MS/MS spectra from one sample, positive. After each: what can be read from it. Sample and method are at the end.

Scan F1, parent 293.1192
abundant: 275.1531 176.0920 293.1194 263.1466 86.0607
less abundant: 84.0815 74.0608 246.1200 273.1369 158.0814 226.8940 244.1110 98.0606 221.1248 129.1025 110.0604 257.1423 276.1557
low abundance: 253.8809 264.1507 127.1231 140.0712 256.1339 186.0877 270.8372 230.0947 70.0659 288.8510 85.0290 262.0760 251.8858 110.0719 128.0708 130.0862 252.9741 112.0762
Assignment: Neutral losses: HCl to 257.1423. Low-mass fragments fit 110.0719 C5H8N3+, 86.0607 C4H8NO+, 85.0290 C4H5O2+, 84.0815 C5H10N+, 74.0608 C3H8NO+, 70.0659 C4H8N+. No confident formula. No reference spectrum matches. Elutes at 32 s.

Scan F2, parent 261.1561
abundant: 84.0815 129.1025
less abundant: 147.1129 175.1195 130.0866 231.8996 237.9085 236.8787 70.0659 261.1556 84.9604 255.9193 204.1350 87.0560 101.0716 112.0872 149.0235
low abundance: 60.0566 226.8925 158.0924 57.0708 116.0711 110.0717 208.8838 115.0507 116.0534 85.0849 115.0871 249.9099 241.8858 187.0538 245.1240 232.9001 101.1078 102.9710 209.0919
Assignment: Low-mass fragments fit 158.0924 C6H12N3O2+, 147.1129 C6H15N2O2+, 130.0866 C6H12NO2+, 116.0711 C5H10NO2+, 115.0871 C5H11N2O+, 115.0507 C4H7N2O2+, 112.0872 C5H10N3+, 110.0717 C5H8N3+, 101.0716 C4H9N2O+, 87.0560 C3H7N2O+, 84.0815 C5H10N+, 70.0659 C4H8N+, 57.0708 C4H9+. Candidate ion formulas, none certain: C10H21N4O4+ (69% of fragment height). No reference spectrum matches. Elutes at 32 s.

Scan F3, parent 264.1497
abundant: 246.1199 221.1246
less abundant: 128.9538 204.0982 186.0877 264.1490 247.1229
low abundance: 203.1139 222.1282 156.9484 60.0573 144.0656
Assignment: Tentative composition C8H19N6O4+. What was isolated is the M+1 isotope of that ion. Confidence 0.61. Elutes at 34 s.

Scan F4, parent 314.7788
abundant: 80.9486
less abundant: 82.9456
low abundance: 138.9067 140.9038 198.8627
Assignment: Likely inorganic or metal-containing ion. Confidence 0.80. Elutes at 39 s.

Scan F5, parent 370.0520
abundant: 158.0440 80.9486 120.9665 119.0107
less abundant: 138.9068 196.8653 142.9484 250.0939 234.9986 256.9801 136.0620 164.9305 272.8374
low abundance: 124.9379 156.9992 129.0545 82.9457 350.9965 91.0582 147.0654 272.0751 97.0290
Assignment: Composition C10H14N5NaO7P+; not identified further. Much of the strong signal is not assigned to this ion. Elutes at 41 s.

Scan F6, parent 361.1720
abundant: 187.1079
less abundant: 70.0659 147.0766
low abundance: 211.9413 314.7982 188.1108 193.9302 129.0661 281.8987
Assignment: Tentative composition C14H25N4O7+. Confidence 0.75. Elutes at 65 s.
Annotated peaks: 70.0659: C4H8N+ | 129.0661: C5H9N2O2+ | 147.0766: C5H11N2O3+ | 187.1079: C8H15N2O3+ (C6H10N2O4 lost)
Candidates for C14H24N4O7 [M+H]+, with the chance of each: CC(NC(=O)C1CCCN1C(=O)C(CO)NC(=O)C(N)CO)C(=O)O (in silico) 0.15 | other 0.85

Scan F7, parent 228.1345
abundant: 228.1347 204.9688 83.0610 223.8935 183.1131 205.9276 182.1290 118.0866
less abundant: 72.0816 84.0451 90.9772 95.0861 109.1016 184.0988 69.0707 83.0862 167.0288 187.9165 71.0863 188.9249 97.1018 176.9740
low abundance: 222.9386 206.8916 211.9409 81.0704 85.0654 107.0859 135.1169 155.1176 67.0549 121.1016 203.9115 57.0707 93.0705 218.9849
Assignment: Composition C10H18N3O3+; not identified further. This ion alone may not settle the call. Confidence 0.98. Elutes at 75 s.
Annotated peaks: 57.0707: C4H9+ (C6H9N3O3 lost) | 67.0549: C5H7+ (C5H11N3O3 lost) | 69.0707: C5H9+ (C5H9N3O3 lost) | 71.0863: C5H11+ (C5H7N3O3 lost) | 72.0816: C4H10N+ (C6H8N2O3 lost) | 81.0704: C6H9+ (C4H9N3O3 lost) | 83.0610: C4H7N2+ (C6H11NO3 lost) | 83.0862: C6H11+ (C4H7N3O3 lost) | 84.0451: C4H6NO+ (C6H12N2O2 lost) | 93.0705: C7H9+ (C3H9N3O3 lost) | 95.0861: C7H11+ (C3H7N3O3 lost) | 97.1018: C7H13+ (C3H5N3O3 lost) | 107.0859: C8H11+ (C2H7N3O3 lost) | 109.1016: C8H13+ (C2H5N3O3 lost) | 118.0866: C5H12NO2+ (C5H6N2O lost) | 121.1016: C9H13+ (CH5N3O3 lost) | 155.1176: C8H15N2O+ (C2H3NO2 lost) | 182.1290: C9H16N3O+ (CH2O2 lost) | 183.1131: C9H15N2O2+ (CH3NO lost) | 228.1347: C10H18N3O3+ precursor

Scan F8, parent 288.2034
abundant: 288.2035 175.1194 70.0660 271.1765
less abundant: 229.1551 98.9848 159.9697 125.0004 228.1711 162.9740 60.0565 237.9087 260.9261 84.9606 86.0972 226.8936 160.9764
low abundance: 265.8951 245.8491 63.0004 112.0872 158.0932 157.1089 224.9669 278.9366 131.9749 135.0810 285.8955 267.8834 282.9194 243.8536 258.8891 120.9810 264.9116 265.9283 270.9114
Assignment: Likely formula C12H25N5O3 ([M+H]+, ion C12H26N5O3+). Confidence 0.80. Elutes at 95 s.
Annotated peaks: 70.0660: C4H8N+ | 86.0972: C5H12N+ | 112.0872: C5H10N3+ (C7H16N2O3 lost) | 135.0810: C9H11O+ (C3H15N5O2 lost) | 157.1089: C6H13N4O+ (C6H13NO2 lost) | 158.0932: C6H12N3O2+ (C6H14N2O lost) | 175.1194: C6H15N4O2+ (C6H11NO lost) | 228.1711: C11H22N3O2+ (CH4N2O lost) | 229.1551: C11H21N2O3+ (CH5N3 lost) | 271.1765: C12H23N4O3+ (NH3 lost) | 288.2035: C12H26N5O3+ precursor
Candidates for C12H25N5O3 [M+H]+, with the chance of each: Arginylleucine, CC(C)CC(NC(=O)C(N)CCCNC(=N)N)C(=O)O 0.07 | CCC(C)C(NC(=O)C(N)CCCN=C(N)N)C(=O)O 0.05 | LR dipeptide, CC(C)CC(N)C(=O)NC(CCCN=C(N)N)C(=O)O 0.03 | other 0.85

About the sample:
Source: Mus musculus
Mass spectrometer: Q Exactive Plus
Treatment: acetamiprid
Strain: Neuro-2a
Material: cells
Dataset: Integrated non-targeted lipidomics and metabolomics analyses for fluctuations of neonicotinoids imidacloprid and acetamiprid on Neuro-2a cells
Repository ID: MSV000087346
